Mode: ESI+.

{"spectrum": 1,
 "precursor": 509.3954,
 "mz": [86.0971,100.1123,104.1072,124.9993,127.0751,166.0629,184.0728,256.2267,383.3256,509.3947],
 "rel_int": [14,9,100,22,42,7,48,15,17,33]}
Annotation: By mass alone: 104.1072 C5H14NO+, 100.1123 C6H14N+, 86.0971 C5H12N+. No formula scored well. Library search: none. Retention time: 12.3 min.

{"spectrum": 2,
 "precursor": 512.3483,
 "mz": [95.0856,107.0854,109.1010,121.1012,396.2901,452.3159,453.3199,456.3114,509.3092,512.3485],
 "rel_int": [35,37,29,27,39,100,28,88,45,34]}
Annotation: Tentative composition C30H46N3O4+. Confidence 0.54. Retention time: 13.7 min.
Peak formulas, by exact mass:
m/z 95.0856 C7H11+
m/z 107.0854 C8H11+
m/z 109.1010 C8H13+
m/z 396.2901 C26H38NO2+
m/z 452.3159 C29H42NO3+
m/z 456.3114 C28H42NO4+
m/z 512.3485 C30H46N3O4+ precursor

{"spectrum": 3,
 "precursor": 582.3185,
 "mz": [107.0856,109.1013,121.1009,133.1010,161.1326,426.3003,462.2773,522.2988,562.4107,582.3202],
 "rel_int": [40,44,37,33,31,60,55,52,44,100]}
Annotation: Tentative composition C30H49NO8P+. Confidence 0.56. Retention time: 13.6 min.
Peak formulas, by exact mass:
m/z 107.0856 C8H11+
m/z 109.1013 C8H13+
m/z 161.1326 C12H17+
m/z 462.2773 C26H41NO4P+
m/z 522.2988 C28H45NO6P+
m/z 582.3202 C30H49NO8P+ precursor

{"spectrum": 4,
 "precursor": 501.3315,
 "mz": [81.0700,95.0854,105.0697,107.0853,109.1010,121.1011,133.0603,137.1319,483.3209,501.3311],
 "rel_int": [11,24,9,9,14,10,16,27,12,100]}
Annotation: Ion C29H45N2O5+, likely [M+H]+ of C29H44N2O5; structure open. Confidence 0.84. Retention time: 13.7 min.
Peak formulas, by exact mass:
m/z 81.0700 C6H9+
m/z 95.0854 C7H11+
m/z 105.0697 C8H9+
m/z 107.0853 C8H11+
m/z 109.1010 C8H13+
m/z 133.0603 C4H9N2O3+
m/z 483.3209 C29H43N2O4+
m/z 501.3311 C29H45N2O5+ precursor

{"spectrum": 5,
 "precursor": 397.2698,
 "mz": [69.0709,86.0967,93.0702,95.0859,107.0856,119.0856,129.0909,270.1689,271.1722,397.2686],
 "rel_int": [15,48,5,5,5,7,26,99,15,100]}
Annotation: Candidate ion formulas, none certain: C21H37N2O5+ 0.68. The first would be C21H36N2O5 as [M+H]+. If C21H37N2O5+: assigned ions: 270.1689 C14H24NO4+, 129.0909 C7H13O2+, 119.0856 C9H11+, 107.0856 C8H11+, 95.0859 C7H11+, 93.0702 C7H9+, 86.0967 C5H12N+, 69.0709 C5H9+. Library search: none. Retention time: 12.2 min.

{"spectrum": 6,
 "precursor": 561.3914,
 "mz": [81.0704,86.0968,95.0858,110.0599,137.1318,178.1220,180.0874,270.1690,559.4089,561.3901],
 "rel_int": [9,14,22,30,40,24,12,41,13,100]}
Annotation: By mass alone: 95.0858 C7H11+, 86.0968 C5H12N+, 81.0704 C6H9+. Candidate ion formulas, none certain: C32H53N2O6+ 0.10. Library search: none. Retention time: 12.4 min.

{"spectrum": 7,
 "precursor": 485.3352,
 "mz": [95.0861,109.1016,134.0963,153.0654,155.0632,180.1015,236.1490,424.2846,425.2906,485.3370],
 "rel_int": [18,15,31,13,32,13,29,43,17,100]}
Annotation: Tentative composition C29H45N2O4+. Confidence 0.56. Retention time: 12.0 min.
Peak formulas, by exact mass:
m/z 95.0861 C7H11+
m/z 109.1016 C8H13+
m/z 134.0963 C9H12N+
m/z 153.0654 C7H9N2O2+
m/z 180.1015 C10H14NO2+
m/z 424.2846 C27H38NO3+
m/z 485.3370 C29H45N2O4+ precursor

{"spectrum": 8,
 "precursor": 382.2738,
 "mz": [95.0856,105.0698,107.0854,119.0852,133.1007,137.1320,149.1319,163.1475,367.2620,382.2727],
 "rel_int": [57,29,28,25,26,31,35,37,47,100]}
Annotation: Tentative composition C25H36NO2+. Another ion of the same compound would help confirm this. Confidence 0.83. Retention time: 12.8 min.
Peak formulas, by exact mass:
m/z 95.0856 C7H11+
m/z 105.0698 C8H9+
m/z 107.0854 C8H11+
m/z 119.0852 C9H11+
m/z 149.1319 C11H17+
m/z 163.1475 C12H19+
m/z 382.2727 C25H36NO2+ precursor

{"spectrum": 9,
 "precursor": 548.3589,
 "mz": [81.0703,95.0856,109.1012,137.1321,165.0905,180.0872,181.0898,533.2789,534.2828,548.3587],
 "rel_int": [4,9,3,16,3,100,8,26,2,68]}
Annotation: By mass alone: 95.0856 C7H11+. Candidate ion formulas, none certain: C31H50NO7+ 0.35. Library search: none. Retention time: 13.6 min.

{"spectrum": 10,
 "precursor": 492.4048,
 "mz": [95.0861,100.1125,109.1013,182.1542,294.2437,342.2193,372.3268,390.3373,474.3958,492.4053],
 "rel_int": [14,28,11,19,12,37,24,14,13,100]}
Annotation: Ion C30H54NO4+, likely [M+H]+ of C30H53NO4; structure open. Confidence 0.86. Retention time: 13.1 min.
Peak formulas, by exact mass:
m/z 95.0861 C7H11+
m/z 100.1125 C6H14N+
m/z 109.1013 C8H13+
m/z 182.1542 C11H20NO+
m/z 294.2437 C18H32NO2+
m/z 372.3268 C25H42NO+
m/z 390.3373 C25H44NO2+
m/z 474.3958 C30H52NO3+
m/z 492.4053 C30H54NO4+ precursor

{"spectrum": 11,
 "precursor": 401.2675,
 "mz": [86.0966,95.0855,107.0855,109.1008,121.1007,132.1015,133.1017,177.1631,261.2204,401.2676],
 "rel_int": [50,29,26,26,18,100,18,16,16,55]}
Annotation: By mass alone: 109.1008 C8H13+, 107.0855 C8H11+, 95.0855 C7H11+, 86.0966 C5H12N+. No formula scored well. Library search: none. Retention time: 13.6 min.

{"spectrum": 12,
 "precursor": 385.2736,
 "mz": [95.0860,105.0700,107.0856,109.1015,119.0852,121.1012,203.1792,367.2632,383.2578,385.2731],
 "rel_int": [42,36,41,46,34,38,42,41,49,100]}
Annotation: The ion is C25H37O3+. Confidence 0.99. Retention time: 12.5 min.
Peak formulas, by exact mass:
m/z 95.0860 C7H11+
m/z 105.0700 C8H9+
m/z 107.0856 C8H11+
m/z 109.1015 C8H13+
m/z 119.0852 C9H11+
m/z 203.1792 C15H23+
m/z 367.2632 C25H35O2+
m/z 385.2731 C25H37O3+ precursor

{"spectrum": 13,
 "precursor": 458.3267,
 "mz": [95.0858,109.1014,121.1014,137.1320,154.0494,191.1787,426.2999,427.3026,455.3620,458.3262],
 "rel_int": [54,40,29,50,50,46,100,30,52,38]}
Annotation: Ion C28H44NO4+, likely [M+H]+ of C28H43NO4; structure open. Confidence 0.82. Retention time: 12.6 min.
Peak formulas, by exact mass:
m/z 95.0858 C7H11+
m/z 109.1014 C8H13+
m/z 154.0494 C7H8NO3+
m/z 191.1787 C14H23+
m/z 426.2999 C27H40NO3+
m/z 458.3262 C28H44NO4+ precursor

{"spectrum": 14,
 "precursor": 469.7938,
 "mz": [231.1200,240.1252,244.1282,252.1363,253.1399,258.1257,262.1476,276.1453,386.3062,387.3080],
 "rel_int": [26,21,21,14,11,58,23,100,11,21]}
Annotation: No formula scored well. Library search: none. Retention time: 12.0 min.

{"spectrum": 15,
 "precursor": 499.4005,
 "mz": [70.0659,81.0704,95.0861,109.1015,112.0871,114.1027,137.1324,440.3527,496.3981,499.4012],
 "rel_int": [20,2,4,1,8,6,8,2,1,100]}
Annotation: Ion C30H51N4O2+, likely [M+H]+ of C30H50N4O2; structure open. Confidence 0.86. Retention time: 12.9 min.
Peak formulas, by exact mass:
m/z 70.0659 C4H8N+
m/z 81.0704 C6H9+
m/z 95.0861 C7H11+
m/z 109.1015 C8H13+
m/z 112.0871 C5H10N3+
m/z 114.1027 C5H12N3+
m/z 440.3527 C29H46NO2+
m/z 499.4012 C30H51N4O2+ precursor

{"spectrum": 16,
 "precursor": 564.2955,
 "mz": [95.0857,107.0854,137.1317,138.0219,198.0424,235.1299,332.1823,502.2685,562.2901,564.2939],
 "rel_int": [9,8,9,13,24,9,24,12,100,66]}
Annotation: By mass alone: 107.0854 C8H11+, 95.0857 C7H11+. No formula scored well. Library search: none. Retention time: 13.0 min.

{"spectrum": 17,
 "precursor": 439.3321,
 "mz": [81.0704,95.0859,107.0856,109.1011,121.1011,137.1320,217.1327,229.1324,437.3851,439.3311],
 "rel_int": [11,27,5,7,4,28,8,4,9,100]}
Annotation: Tentative composition C28H43N2O2+. Confidence 0.72. Retention time: 12.8 min.
Peak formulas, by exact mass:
m/z 81.0704 C6H9+
m/z 95.0859 C7H11+
m/z 107.0856 C8H11+
m/z 109.1011 C8H13+
m/z 217.1327 C13H17N2O+
m/z 229.1324 C14H17N2O+
m/z 439.3311 C28H43N2O2+ precursor

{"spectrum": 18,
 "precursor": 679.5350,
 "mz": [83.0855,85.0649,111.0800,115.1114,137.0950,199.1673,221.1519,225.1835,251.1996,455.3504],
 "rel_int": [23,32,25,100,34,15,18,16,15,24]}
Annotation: Ion C37H75O10+, likely [M+H]+ of C37H74O10; structure open. Confidence 0.77. Retention time: 13.7 min.
Peak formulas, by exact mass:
m/z 83.0855 C6H11+
m/z 85.0649 C5H9O+
m/z 111.0800 C7H11O+
m/z 115.1114 C7H15O+
m/z 137.0950 C9H13O+
m/z 221.1519 C14H21O2+
m/z 225.1835 C14H25O2+
m/z 251.1996 C16H27O2+
Structure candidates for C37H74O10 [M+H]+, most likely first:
4,6,8,10,12,14,16,18,20,22-decamethoxyheptacos-1-ene, C=CCC(CC(CC(CC(CC(CC(CC(CC(CC(CC(CCCCC)OC)OC)OC)OC)OC)OC)OC)OC)OC)OC 44%
something else 56%

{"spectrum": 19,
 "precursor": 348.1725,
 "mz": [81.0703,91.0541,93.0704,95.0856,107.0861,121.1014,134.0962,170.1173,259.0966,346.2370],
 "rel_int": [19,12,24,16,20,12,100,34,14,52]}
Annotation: By mass alone: 134.0962 C9H12N+, 107.0861 C8H11+, 95.0856 C7H11+, 93.0704 C7H9+, 91.0541 C7H7+, 81.0703 C6H9+. No formula scored well. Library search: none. Retention time: 11.8 min.

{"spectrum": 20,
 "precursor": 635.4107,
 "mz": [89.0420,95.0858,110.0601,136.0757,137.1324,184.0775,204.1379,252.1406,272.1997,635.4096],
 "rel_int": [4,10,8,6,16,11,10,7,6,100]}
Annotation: By mass alone: 95.0858 C7H11+. No formula scored well. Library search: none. Retention time: 13.1 min.

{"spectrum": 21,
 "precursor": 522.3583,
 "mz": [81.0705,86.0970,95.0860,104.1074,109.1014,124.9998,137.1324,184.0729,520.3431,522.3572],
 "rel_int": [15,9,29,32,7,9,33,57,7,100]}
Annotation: Tentative composition C26H53NO7P+. Class: Glycerophospholipids. Confidence 0.79. Retention time: 12.0 min.
Peak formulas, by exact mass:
m/z 81.0705 C6H9+
m/z 86.0970 C5H12N+
m/z 95.0860 C7H11+
m/z 104.1074 C5H14NO+
m/z 109.1014 C8H13+
m/z 124.9998 C2H6O4P+
m/z 184.0729 C5H15NO4P+
m/z 522.3572 C26H53NO7P+ precursor

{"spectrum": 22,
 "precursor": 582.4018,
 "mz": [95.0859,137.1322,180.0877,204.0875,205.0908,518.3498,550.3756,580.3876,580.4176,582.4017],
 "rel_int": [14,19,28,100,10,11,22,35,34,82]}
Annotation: Neutral losses: CH4O to 550.3756. By mass alone: 95.0859 C7H11+. No formula scored well. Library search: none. Retention time: 12.7 min.

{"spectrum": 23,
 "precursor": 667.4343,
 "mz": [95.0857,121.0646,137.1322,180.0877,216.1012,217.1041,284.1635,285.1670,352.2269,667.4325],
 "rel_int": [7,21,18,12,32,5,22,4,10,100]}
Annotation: By mass alone: 95.0857 C7H11+. No formula scored well. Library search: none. Retention time: 12.4 min.

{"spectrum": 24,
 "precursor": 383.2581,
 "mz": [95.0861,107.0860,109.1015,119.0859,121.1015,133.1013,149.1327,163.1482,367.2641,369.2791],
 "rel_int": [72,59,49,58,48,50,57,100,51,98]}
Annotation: Tentative composition C25H35O3+. Confidence 0.61. Retention time: 12.8 min.
Peak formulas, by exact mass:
m/z 95.0861 C7H11+
m/z 107.0860 C8H11+
m/z 109.1015 C8H13+
m/z 119.0859 C9H11+
m/z 149.1327 C11H17+
m/z 163.1482 C12H19+

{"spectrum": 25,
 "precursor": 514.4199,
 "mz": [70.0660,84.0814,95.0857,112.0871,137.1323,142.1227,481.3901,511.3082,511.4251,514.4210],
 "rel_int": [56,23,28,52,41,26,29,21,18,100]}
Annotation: By mass alone: 95.0857 C7H11+, 84.0814 C5H10N+, 70.0660 C4H8N+. No formula scored well. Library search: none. Retention time: 13.2 min.

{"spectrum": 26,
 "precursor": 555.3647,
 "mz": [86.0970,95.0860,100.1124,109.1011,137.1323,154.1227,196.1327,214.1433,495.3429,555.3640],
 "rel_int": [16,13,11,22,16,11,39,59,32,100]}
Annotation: Neutral losses: C2H4O2 to 495.3429. By mass alone: 109.1011 C8H13+, 100.1124 C6H14N+, 95.0860 C7H11+, 86.0970 C5H12N+. No formula scored well. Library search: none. Retention time: 11.9 min.

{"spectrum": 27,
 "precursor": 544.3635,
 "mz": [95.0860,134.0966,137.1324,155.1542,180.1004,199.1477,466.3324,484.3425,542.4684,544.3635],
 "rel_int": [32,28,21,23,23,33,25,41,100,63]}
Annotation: Tentative composition C32H50NO6+. Confidence 0.56. Retention time: 11.9 min.
Peak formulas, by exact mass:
m/z 95.0860 C7H11+
m/z 134.0966 C9H12N+
m/z 180.1004 C10H14NO2+
m/z 199.1477 C15H19+
m/z 466.3324 C30H44NO3+
m/z 484.3425 C30H46NO4+
m/z 544.3635 C32H50NO6+ precursor

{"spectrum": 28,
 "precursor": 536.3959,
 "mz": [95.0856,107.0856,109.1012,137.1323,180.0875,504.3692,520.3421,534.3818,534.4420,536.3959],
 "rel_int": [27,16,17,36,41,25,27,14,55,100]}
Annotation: Neutral losses: CH4O to 504.3692. By mass alone: 109.1012 C8H13+, 107.0856 C8H11+, 95.0856 C7H11+. No formula scored well. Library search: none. Retention time: 13.1 min.

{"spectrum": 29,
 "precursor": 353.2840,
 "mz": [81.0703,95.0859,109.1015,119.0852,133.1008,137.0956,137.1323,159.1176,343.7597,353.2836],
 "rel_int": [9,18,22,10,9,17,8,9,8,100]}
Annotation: Tentative composition C25H37O+. Another ion of the same compound would help confirm this. Confidence 0.84. Retention time: 12.0 min.
Peak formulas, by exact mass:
m/z 81.0703 C6H9+
m/z 95.0859 C7H11+
m/z 109.1015 C8H13+
m/z 119.0852 C9H11+
m/z 137.0956 C9H13O+
m/z 159.1176 C12H15+
m/z 353.2836 C25H37O+ precursor

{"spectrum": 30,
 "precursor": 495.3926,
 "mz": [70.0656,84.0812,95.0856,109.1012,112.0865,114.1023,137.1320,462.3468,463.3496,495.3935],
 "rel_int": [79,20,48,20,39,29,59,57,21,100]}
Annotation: By mass alone: 109.1012 C8H13+, 95.0856 C7H11+, 84.0812 C5H10N+, 70.0656 C4H8N+. No formula scored well. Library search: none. Retention time: 13.0 min.

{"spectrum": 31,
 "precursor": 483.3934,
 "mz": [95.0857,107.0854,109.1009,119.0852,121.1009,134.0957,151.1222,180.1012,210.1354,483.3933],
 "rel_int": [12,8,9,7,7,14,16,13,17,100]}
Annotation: By mass alone: 119.0852 C9H11+, 109.1009 C8H13+, 107.0854 C8H11+, 95.0857 C7H11+. Candidate ion formulas, none certain: C31H51N2O2+ 0.31. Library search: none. Retention time: 13.5 min.

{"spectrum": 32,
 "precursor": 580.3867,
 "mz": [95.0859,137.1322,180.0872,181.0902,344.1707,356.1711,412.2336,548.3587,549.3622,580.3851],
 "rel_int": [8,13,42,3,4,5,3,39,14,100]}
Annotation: Neutral losses: CH4O to 548.3587. By mass alone: 95.0859 C7H11+. Candidate ion formulas, none certain: C32H54NO8+ 0.23. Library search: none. Retention time: 12.2 min.

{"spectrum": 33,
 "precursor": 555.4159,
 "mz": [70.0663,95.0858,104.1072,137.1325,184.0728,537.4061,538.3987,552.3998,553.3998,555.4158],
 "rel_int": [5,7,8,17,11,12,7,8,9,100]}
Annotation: Neutral losses: H2O to 537.4061. Candidate ion formulas, none certain: C34H55N2O4+ 0.74. If C34H55N2O4+: fragments: 537.4061 C34H53N2O3+, 104.1072 C5H14NO+, 95.0858 C7H11+, 70.0663 C4H8N+. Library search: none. Retention time: 12.5 min.

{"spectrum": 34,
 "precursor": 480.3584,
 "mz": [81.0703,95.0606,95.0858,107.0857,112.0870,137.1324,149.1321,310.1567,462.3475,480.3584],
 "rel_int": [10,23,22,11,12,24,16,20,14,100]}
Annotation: Neutral losses: H2O to 462.3475. Candidate ion formulas, none certain: C30H46N3O2+ 0.56. The first would be C30H45N3O2 as [M+H]+. If C30H46N3O2+: assigned ions: 462.3475 C30H44N3O+, 310.1567 C18H20N3O2+, 149.1321 C11H17+, 112.0870 C5H10N3+, 107.0857 C8H11+, 95.0858 C7H11+, 95.0606 C5H7N2+, 81.0703 C6H9+. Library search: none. Retention time: 12.6 min.

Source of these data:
Source: Tethya (sponge)
Material: frozen sponge tissue
Setting: Solomon Islands
Extract: dichloromethane-methanol (1:1)
Method: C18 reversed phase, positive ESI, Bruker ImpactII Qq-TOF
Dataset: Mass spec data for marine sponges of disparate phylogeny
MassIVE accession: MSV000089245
